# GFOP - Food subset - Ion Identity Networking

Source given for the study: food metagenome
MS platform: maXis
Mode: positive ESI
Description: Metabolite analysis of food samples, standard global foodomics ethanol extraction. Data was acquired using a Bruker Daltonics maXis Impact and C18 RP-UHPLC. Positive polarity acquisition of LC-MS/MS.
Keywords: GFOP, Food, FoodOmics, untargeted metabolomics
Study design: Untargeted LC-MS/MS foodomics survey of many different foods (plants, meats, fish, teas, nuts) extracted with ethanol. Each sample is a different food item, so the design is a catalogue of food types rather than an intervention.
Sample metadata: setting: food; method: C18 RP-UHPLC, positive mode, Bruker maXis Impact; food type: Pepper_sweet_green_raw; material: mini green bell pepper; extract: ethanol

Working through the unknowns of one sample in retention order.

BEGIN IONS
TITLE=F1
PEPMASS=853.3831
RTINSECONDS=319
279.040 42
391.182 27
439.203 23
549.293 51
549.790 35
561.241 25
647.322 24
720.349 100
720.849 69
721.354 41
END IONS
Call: No confident match or formula.

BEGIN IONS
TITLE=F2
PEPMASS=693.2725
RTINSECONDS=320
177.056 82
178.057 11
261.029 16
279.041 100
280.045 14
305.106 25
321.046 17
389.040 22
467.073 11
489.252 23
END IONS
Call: Not annotated.

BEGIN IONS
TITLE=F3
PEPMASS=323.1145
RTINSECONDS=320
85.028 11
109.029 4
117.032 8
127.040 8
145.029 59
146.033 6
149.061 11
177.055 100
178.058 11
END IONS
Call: [M+H-H2O]+ of C16H20O8; a weak lead is COc1cc(C=CC(=O)OC2C(C)OC(O)C(O)C2O)ccc1O or something close to it. (p = 0.52).
Possible structures for C16H20O8 [M+H-H2O]+ (probability): COc1cc(C=CC(=O)OC2C(C)OC(O)C(O)C2O)ccc1O (0.40); COc1cc(C=CC(=O)OC2C(O)C(C)OC(O)C2O)ccc1O (0.06); COc1cc(C=CC(=O)OC2C(O)OC(C)C(O)C2O)ccc1O (0.06); something else (0.48)
Peak formulas, by exact mass: 177.055: C10H9O3+ (loss of C6H10O4); 149.061: C9H9O2+ (loss of C7H10O5); 145.029: C9H5O2+ (loss of C7H14O5); 85.028: C4H5O2+

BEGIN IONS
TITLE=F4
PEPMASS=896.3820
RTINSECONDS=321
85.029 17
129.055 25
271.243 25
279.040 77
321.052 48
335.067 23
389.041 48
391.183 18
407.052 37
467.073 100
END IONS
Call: By mass alone: 85.029 C4H5O2+.

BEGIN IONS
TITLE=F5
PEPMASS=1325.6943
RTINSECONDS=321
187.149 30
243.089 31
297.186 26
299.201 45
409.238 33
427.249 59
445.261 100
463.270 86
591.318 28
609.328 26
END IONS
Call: Unassigned.

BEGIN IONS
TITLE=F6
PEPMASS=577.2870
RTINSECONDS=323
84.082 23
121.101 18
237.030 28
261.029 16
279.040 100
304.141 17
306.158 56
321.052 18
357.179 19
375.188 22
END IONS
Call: By mass alone: 121.101 C9H13+, 84.082 C5H10N+. Possible markers: 84.082 (lysine or pipecolate immonium).

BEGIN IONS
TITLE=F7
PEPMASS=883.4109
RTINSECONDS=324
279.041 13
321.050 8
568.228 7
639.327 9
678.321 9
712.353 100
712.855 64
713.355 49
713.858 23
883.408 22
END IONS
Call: Unknown.

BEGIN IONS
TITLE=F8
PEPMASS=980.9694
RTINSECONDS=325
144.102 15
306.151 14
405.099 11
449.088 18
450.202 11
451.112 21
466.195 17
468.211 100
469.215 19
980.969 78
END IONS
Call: No annotation.

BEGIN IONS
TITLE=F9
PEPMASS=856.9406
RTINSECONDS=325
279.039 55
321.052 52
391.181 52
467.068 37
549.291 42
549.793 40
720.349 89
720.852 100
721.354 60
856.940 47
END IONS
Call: Not annotated.

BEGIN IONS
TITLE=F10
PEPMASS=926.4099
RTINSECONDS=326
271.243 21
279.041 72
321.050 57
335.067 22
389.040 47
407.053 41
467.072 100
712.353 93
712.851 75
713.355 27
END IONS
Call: Unassigned.

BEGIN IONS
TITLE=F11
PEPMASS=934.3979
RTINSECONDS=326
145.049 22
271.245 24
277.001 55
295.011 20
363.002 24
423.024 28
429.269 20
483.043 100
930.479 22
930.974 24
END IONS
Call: Unassigned.

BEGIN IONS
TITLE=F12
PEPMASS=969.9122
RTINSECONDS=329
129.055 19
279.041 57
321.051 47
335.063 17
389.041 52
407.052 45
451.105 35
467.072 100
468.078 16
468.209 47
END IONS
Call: By mass alone: 129.055 C6H9O3+.

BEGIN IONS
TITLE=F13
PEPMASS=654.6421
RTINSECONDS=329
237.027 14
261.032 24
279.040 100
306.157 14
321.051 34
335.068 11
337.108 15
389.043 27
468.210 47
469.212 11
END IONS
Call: Unknown.

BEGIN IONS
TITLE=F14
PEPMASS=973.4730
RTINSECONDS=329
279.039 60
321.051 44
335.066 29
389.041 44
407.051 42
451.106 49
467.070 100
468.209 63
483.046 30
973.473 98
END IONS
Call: Not annotated.

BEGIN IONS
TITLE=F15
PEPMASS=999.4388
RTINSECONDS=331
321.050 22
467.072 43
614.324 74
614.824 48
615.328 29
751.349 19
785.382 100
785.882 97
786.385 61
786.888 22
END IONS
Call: Unknown.

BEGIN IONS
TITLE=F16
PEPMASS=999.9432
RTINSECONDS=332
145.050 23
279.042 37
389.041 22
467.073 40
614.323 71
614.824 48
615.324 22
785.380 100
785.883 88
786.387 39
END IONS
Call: Unknown.

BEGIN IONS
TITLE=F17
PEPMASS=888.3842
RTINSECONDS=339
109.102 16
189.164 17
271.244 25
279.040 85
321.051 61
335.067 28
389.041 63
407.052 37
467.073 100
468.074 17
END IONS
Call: By mass alone: 109.102 C8H13+.

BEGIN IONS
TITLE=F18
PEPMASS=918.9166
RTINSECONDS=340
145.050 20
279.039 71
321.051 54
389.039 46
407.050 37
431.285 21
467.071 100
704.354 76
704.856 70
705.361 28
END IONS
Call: Unknown.

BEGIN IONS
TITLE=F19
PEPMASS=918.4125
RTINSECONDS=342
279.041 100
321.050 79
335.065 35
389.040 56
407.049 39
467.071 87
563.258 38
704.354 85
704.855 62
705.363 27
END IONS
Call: No confident match or formula.

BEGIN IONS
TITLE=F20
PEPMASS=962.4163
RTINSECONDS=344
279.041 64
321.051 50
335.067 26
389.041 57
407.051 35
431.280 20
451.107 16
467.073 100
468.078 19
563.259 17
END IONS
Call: No confident match or formula.

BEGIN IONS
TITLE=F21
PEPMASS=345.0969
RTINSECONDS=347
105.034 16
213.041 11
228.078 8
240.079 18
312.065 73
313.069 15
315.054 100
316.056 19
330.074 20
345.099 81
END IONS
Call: Tentative composition C18H17O7+. The call may need more than this one scan.

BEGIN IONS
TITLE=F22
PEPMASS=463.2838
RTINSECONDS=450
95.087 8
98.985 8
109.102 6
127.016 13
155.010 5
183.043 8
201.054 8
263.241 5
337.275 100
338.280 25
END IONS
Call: [M+H]+ of C23H43O7P; a weak lead is CCCCCC=CCC=CCCCCCCCC(=O)OCC(O)COP(=O)(O)OCC or something close to it. (p = 0.52).
Possible structures for C23H43O7P [M+H]+ (probability): CCCCCC=CCC=CCCCCCCCC(=O)OCC(O)COP(=O)(O)OCC (0.41); CCCCCC=CCC=CCCCCCCCC(=O)OC(CO)COP(=O)(O)OCC (in silico) (0.05); something else (0.54)
Peak formulas, by exact mass: 337.275: C21H37O3+ (loss of C2H7O4P); 201.054: C12H9O3+; 183.043: C5H12O5P+; 155.010: C3H8O5P+; 127.016: C2H8O4P+; 109.102: C8H13+; 98.985: H4O4P+

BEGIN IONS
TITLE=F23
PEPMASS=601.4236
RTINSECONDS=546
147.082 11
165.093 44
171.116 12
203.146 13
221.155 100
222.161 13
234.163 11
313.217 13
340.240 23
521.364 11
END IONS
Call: Tentative composition C40H57O4+. (p = 0.79).
Peak formulas, by exact mass: 521.364: C34H49O4+ (loss of C6H8); 340.240: C23H32O2+•; 313.217: C21H29O2+; 234.163: C15H22O2+•; 221.155: C14H21O2+; 171.116: C13H15+

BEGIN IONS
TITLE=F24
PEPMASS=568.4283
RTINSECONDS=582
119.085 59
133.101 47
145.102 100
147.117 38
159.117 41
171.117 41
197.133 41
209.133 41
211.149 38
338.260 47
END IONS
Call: By mass alone: 171.117 C13H15+, 159.117 C12H15+, 147.117 C11H15+, 145.102 C11H13+, 133.101 C10H13+, 119.085 C9H11+. Tentative formulas, best first: C36H59NO2P+, score 0.10.

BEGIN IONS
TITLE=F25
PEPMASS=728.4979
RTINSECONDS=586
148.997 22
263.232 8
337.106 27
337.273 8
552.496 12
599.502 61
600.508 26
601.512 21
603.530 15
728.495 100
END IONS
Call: No annotation.

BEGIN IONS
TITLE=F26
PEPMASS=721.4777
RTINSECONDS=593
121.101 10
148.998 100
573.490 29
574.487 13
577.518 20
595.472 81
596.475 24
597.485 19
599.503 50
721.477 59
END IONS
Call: [M+Na]+ of C39H71O8P; probably CCC=CCC=CCC=CCCCCCCCC(=O)OC(COC(=O)CCCCCCCCCCCCCCC)COP(=O)(O)OCC or a near isomer. (p = 0.90).
Possible structures for C39H71O8P [M+Na]+ (probability): CCC=CCC=CCC=CCCCCCCCC(=O)OC(COC(=O)CCCCCCCCCCCCCCC)COP(=O)(O)OCC (0.21); CCCC=CCC=CCCCCCCCC(=O)OC(COC(=O)CCCCCCCC=CCCCCCCCC)COP(=O)(O)OCC (0.04); CCC=CCC=CCC=CCCCCCCCCCC(=O)OC(COC(=O)CCCCCCCCCCCCC)COP(=O)(O)OCC (0.03); something else (0.72)
Peak formulas, by exact mass: 721.477: C39H71NaO8P+ precursor; 599.503: C37H68NaO4+ (loss of C2H3O4P); 597.485: C37H66NaO4+ (loss of C2H5O4P); 573.490: C37H65O4+ (loss of C2H6NaO4P); 148.998: C2H7NaO4P+; 121.101: C9H13+

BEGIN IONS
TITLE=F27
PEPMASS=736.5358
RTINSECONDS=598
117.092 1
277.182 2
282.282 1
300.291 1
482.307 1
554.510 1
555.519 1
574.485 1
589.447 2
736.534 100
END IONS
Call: Tentatively the lipid HexCer 34:2;O3 (C40H75NO9, [M+Na]+). This ion alone may not settle the call. (p = 0.86).
Peak formulas, by exact mass: 736.534: C40H75NNaO9+ precursor; 574.485: C36H64NO4+ (loss of C4H11NaO5); 554.510: C38H66O2+•; 482.307: C24H45NNaO7+; 300.291: C18H38NO2+; 277.182: C20H23N+•; 117.092: C6H13O2+

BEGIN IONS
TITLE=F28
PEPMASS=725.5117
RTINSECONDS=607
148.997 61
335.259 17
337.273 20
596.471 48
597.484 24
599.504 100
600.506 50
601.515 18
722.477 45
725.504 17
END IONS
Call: [M+H]+ of C41H73O8P; a weak lead is CCCCCC=CCC=CCCCCCCCC(=O)OCC(COP(=O)(O)OCC)OC(=O)CCCCCCCC=CCC=CCCCCC or something close to it. (p = 0.51).
Possible structures for C41H73O8P [M+H]+ (probability): CCCCCC=CCC=CCCCCCCCC(=O)OCC(COP(=O)(O)OCC)OC(=O)CCCCCCCC=CCC=CCCCCC (0.51); CCC=CCC=CCC=CCCCCCCCCCC(=O)OC(COC(=O)CCCCCCCC=CCCCCCC)COP(=O)(O)OCC (0.07); CCCCC=CCC=CCCCCCCCC(=O)OCC(COP(=O)(O)OCC)OC(=O)CCCCCCCC=CCC=CCCCCCC (0.03); something else (0.39)
Peak formulas, by exact mass: 725.504: C41H74O8P+ precursor; 599.504: C39H67O4+ (loss of C2H7O4P); 337.273: C21H37O3+; 335.259: C21H35O3+

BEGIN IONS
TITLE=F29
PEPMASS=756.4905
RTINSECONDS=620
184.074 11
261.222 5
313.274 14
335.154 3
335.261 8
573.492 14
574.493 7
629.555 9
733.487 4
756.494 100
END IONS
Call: Unknown.

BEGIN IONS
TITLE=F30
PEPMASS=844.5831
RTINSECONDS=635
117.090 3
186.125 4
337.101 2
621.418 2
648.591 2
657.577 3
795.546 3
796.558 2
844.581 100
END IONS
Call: Tentative composition C49H83NO8P+. This scan alone may not settle the call.

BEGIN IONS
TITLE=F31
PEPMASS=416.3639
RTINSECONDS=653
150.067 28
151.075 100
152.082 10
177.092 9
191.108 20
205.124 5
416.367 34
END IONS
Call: Tentative formulas, best first: C26H46N3O+, score 0.61. The first would be C26H45N3O as [M+H]+. Assuming C26H46N3O+: fragments: 152.082 C7H10N3O+, 150.067 C7H8N3O+.

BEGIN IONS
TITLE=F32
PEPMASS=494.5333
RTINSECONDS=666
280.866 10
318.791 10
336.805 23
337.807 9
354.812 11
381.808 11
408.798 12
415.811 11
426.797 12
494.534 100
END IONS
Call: Likely inorganic or metal-containing ion. (p = 0.65)

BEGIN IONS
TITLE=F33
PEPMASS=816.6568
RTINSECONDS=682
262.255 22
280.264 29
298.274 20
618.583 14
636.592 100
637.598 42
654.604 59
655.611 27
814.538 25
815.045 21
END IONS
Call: Tentatively the lipid HexCer 40:1;O4 (C46H89NO10, [M+H]+). (p = 0.66).
Peak formulas, by exact mass: 654.604: C40H80NO5+ (loss of C6H10O5); 636.592: C40H78NO4+ (loss of C6H12O6); 618.583: C40H76NO3+ (loss of C6H14O7); 298.274: C18H36NO2+; 280.264: C18H34NO+; 262.255: C18H32N+

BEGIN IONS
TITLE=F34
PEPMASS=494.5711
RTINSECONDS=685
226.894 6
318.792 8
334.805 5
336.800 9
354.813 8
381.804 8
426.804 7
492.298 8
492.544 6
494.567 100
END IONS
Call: Likely inorganic or metal-containing ion. (p = 0.65)
